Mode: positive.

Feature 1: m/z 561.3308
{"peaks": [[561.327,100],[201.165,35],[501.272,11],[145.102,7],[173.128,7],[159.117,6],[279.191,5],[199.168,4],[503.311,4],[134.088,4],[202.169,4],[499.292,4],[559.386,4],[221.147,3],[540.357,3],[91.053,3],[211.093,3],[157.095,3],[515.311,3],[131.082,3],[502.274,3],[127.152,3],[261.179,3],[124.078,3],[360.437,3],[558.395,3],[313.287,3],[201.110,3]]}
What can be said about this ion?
Best ion formula, uncertain: C34H45N2O5+. Eluted at 5.6 min.

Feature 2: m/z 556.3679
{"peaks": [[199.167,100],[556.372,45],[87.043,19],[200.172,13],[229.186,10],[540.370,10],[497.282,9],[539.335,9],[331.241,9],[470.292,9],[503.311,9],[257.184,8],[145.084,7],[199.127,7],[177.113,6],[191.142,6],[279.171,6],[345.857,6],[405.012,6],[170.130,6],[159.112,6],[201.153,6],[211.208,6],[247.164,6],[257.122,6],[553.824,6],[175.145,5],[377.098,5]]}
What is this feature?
Best ion formula, uncertain: C26H54NO11+. Eluted at 5.6 min.
Peak formulas, by exact mass: 539.335 C26H51O11+ loss of NH3; 470.292 C21H44NO10+ loss of C5H10O; 279.171 C20H23O+; 257.122 C9H21O8+; 199.167 C12H23O2+; 191.142 C13H19O+; 145.084 C7H13O3+; 87.043 C4H7O2+

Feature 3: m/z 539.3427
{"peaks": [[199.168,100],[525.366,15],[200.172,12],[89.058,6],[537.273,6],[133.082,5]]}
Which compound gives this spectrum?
Best ion formula, uncertain: C26H51O11+. This ion alone may not settle the call. Eluted at 5.6 min.
Peak formulas, by exact mass: 199.168 C12H23O2+; 89.058 C4H9O2+

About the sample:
Organism or sample type: Homo sapiens
Mass spectrometer: maXis impact HD
Preparation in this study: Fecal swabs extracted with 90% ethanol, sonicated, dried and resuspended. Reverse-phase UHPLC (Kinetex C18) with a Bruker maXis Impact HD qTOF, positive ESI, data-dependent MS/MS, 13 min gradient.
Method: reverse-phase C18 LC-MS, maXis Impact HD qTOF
Extract: 90% ethanol-water
Material: stool (fecal swab)
Project: American Gut Phase 1 - Metabolomics
